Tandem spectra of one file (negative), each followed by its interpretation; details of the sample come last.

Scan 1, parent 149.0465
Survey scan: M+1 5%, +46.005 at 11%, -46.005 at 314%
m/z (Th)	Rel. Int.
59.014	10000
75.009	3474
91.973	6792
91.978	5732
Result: Ion formula probably C6H5N4O-. Some main peaks are unassigned, so the spectrum may be mixed. RT 380 s. CE 53.

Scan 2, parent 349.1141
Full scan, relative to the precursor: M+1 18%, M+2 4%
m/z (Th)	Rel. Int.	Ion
59.014	6685	C2H3O2-
71.014	6567	C3H3O2-
85.030	4158	C4H5O2-
109.068	6733
111.083	6304
127.895	2959
129.093	4446	C7H13O2-
173.083	4568	C8H13O4- (loss of C6H8O6)
220.849	3145
296.293	3340
349.114	10000	C14H21O10- precursor
Result: Ion formula probably C14H21O10-. Confidence 0.65. RT 374 s. CE 53.
Chance of each structure for C14H22O10 [M-H]-: O=C(O)CCCCCCC(=O)OC1OC(C(=O)O)C(O)C(O)C1O (in silico) 0.13; something else 0.87

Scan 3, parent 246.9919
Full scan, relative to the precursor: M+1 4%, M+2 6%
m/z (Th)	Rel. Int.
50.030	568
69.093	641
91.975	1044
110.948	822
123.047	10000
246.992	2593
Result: Ion formula C8H7O7S-; adduct and structure open. A better scan would help confirm this. Some main peaks are unassigned, so the spectrum may be mixed. RT 367 s. CE 53.

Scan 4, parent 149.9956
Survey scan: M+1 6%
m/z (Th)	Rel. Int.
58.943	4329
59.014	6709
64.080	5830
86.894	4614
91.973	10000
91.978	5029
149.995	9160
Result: Reads as inorganic or metal-containing ion. Confidence 0.65. RT 387 s. CE 53.

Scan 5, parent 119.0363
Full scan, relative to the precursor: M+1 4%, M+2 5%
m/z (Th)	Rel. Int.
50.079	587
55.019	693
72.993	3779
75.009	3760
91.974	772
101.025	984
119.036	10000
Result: Mass differences fit H2O to 101.025. No confident formula. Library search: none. RT 400 s. CE 53.

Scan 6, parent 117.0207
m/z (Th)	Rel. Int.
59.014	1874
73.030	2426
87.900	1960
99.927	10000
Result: Reads as inorganic or metal-containing ion. Confidence 0.65. The spectrum may be mixed. RT 378 s. CE 53.

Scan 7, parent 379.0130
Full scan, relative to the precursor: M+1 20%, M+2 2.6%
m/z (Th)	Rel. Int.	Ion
66.944	472
91.974	1215
96.870	499
167.052	1302	C12H7O-
183.047	590	C12H7O2- (loss of C4H4O7S)
195.047	1434	C13H7O2- (loss of C3H4O7S)
196.054	978
211.041	1207	C13H7O3- (loss of C3H4O6S)
240.043	10000	C14H8O4-•
255.065	930
335.022	782
379.015	1570	C16H11O9S- precursor
Result: Ion C16H11O9S-, likely [M-H]- of C16H12O9S; structure open. Confidence 0.78. RT 384 s. CE 53.

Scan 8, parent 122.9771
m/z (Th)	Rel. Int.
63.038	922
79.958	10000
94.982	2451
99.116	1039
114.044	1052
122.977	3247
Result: Reads as inorganic or metal-containing ion. Confidence 0.65. RT 381 s. CE 53.

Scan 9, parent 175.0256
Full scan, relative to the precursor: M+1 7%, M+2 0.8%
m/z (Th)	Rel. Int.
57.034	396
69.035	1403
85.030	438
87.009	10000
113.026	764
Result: Possibly a dimer of the ion at 87.009. No confident formula. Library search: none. RT 383 s. CE 53.

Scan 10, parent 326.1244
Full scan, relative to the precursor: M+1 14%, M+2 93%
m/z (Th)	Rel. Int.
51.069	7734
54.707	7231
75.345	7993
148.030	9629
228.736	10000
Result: Ion formula probably C15H20NO7-. A better scan would help confirm this. Some main peaks are unassigned, so the spectrum may be mixed. RT 364 s. CE 53.

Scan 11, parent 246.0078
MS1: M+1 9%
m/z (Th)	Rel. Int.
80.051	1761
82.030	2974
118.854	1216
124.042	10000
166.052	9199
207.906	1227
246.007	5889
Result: Mass differences fit SO3 to 166.052. No confident formula. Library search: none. RT 394 s. CE 53.

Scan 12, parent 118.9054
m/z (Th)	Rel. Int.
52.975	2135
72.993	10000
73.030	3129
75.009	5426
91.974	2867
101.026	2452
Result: No confident formula. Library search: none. The spectrum may be mixed. RT 364 s. CE 53.

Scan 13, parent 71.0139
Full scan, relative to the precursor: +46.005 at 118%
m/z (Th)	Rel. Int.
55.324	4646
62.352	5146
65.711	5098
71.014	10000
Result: Ion formula probably C3H3O2-. Possibly formed in the source. Some main peaks are unassigned, so the spectrum may be mixed. RT 381 s. CE 53.

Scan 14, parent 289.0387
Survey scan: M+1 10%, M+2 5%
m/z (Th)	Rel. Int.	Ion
53.924	864
57.034	1229	C3H5O-
68.891	748
79.958	4380
81.035	1237	C5H5O-
107.051	867	C7H7O- (loss of C4H6O6S)
123.083	6646	C8H11O- (loss of C3H2O6S)
149.062	1203	C9H9O2- (loss of C2H4O5S)
151.042	1328
165.093	3237	C10H13O2- (loss of CO5S)
191.073	4648	C11H11O3- (loss of H2O4S)
192.920	887
209.083	7622	C11H13O4- (loss of SO3)
289.039	10000	C11H13O7S- precursor
Result: Ion C11H13O7S-, likely [M-H]- of C11H14O7S; structure open. Confidence 0.80. RT 397 s. CE 53.

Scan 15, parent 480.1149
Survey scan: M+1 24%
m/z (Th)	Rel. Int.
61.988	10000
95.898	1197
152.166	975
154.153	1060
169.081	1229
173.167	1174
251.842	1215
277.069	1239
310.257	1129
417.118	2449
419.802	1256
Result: Formula candidates: C25H23ClN3O3S-, score 0.08. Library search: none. RT 390 s. CE 53.

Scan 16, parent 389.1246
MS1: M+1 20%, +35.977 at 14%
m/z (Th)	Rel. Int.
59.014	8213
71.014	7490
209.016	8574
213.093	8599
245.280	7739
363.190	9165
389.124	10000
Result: Ion formula probably C20H21O8-. A better scan would help confirm this. RT 380 s. CE 53.

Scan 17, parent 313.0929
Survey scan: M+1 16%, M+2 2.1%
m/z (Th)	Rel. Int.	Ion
59.014	1844	C2H3O2-
71.014	2178	C3H3O2-
72.066	1029
75.009	1412	C2H3O3-
85.030	1057	C4H5O2-
91.973	1086
104.979	928
105.095	974
113.025	1365	C5H5O3-
122.039	4062
137.062	10000	C8H9O2- (loss of C6H8O6)
141.045	933
292.730	1025
313.093	4800	C14H17O8- precursor
Result: Ion C14H17O8-, likely [M-H]- of C14H18O8; structure open. Confidence 0.85. RT 387 s. CE 53.

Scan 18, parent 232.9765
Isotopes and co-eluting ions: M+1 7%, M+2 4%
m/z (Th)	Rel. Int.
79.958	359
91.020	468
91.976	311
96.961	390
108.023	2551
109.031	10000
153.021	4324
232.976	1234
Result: Ion formula C7H5O7S-; adduct and structure open. RT 371 s. CE 53.

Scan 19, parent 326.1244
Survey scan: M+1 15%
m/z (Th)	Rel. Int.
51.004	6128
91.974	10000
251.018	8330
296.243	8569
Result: Ion formula probably C15H20NO7-. A better scan would help confirm this. Some main peaks are unassigned, so the spectrum may be mixed. RT 367 s. CE 53.

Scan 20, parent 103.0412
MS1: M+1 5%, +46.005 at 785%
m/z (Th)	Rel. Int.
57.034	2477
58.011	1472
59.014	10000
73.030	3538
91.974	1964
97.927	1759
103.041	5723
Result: No confident formula. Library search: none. RT 390 s. CE 53.

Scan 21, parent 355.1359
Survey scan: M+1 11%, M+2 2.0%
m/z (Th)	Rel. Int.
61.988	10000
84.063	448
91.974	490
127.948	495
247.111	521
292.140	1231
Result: Formula candidates: C12H23N2O10-, score 0.12. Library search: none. RT 370 s. CE 53.

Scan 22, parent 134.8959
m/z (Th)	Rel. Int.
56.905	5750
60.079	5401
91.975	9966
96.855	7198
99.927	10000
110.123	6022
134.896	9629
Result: Reads as inorganic or metal-containing ion. Confidence 0.65. The spectrum may be mixed. RT 361 s. CE 53.

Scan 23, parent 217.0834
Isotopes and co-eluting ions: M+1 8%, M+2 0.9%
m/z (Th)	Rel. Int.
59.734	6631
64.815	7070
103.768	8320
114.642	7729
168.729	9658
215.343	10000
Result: Ion formula probably C8H13N2O5-. A better scan would help confirm this. Some main peaks are unassigned, so the spectrum may be mixed. RT 358 s. CE 53.

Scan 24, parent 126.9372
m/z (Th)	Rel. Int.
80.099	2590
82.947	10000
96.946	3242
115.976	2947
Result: Reads as inorganic or metal-containing ion. Confidence 0.65. RT 374 s. CE 53.

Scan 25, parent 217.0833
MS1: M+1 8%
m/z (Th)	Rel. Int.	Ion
70.040	1633
84.046	6289	C4H6NO- (loss of C4H7NO4)
88.041	1566	C3H6NO2- (loss of C5H7NO3)
93.036	2957	C6H5O- (loss of C2H8N2O4)
101.073	7026	C4H9N2O- (loss of C4H4O4)
127.053	1868
128.037	4431
155.083	1846	C7H11N2O2- (loss of CH2O3)
199.074	4307	C8H11N2O4- (loss of H2O)
217.084	10000	C8H13N2O5- precursor
Result: Ion formula probably C8H13N2O5-. Class: Carboxylic acids and derivatives. Confidence 0.60. RT 400 s. CE 53.
Chance of each structure for C8H14N2O5 [M-H]-: N-lactoylglutamine, CC(O)C(=O)NC(CCC(N)=O)C(=O)O 0.07; Alanine glutamate, CC(N)C(=O)NC(CCC(=O)O)C(=O)O 0.05; something else 0.88

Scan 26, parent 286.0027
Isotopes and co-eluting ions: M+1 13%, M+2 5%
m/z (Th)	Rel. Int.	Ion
59.089	730
118.031	1714
120.047	1170
132.047	1549	C8H6NO- (loss of C2H2O6S)
147.034	2284	C8H5NO2-•
160.041	2598	C9H6NO2- (loss of CH2O5S)
162.057	10000	C9H8NO2- (loss of CO5S)
187.154	820
206.046	2212	C10H8NO4- (loss of SO3)
218.787	882
286.002	4119	C10H8NO7S- precursor
Result: Ion C10H8NO7S-, likely [M-H]- of C10H9NO7S; structure open. Confidence 0.72. RT 371 s. CE 53.
Chance of each structure for C10H9NO7S [M-H]-: O=C(O)CC1C(=O)Nc2ccc(OS(=O)(=O)O)cc21 (in silico) 0.14; something else 0.86

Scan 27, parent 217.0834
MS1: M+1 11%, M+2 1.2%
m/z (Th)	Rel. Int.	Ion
80.109	2415
84.046	7026	C4H6NO- (loss of C4H7NO4)
89.965	2006
93.036	3457	C6H5O- (loss of C2H8N2O4)
101.073	10000	C4H9N2O- (loss of C4H4O4)
115.021	1964
120.064	1973
128.037	6738	C5H6NO3- (loss of C3H7NO2)
143.904	2101
155.084	2827
160.924	2239
195.842	2140
199.073	4519	C8H11N2O4- (loss of H2O)
217.084	9028	C8H13N2O5- precursor
Result: [M-H]- of C8H14N2O5; best candidate, uncertain: N-lactoylglutamine, CC(O)C(=O)NC(CCC(N)=O)C(=O)O. Class: Carboxylic acids and derivatives. A better scan would help confirm this. Confidence 0.58. RT 377 s. CE 53.
Chance of each structure for C8H14N2O5 [M-H]-: N-lactoylglutamine, CC(O)C(=O)NC(CCC(N)=O)C(=O)O 0.58; something else 0.42

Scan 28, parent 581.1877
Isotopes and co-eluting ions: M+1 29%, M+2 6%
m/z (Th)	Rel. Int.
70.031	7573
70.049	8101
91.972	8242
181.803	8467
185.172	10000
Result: Ion formula probably C27H33O14-. A better scan would help confirm this. Some main peaks are unassigned, so the spectrum may be mixed. RT 394 s. CE 53.

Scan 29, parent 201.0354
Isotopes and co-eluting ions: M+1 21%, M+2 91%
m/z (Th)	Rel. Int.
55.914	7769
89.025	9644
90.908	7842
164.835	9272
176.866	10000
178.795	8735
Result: Reads as inorganic or metal-containing ion. Confidence 0.65. RT 391 s. CE 53.

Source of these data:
Species: Rattus norvegicus
Mass spectrometer: Thermo Q Exactive Orbitrap
Sample metadata: material: serum; treatment: vehicle (saline); health: chronic social isolation (depression model); time: 3 weeks treatment; group: Chronic social isolation; chromatography: HILIC; SeQuant ZIC-HILIC (150 x 2.1mm,5um)
Dataset: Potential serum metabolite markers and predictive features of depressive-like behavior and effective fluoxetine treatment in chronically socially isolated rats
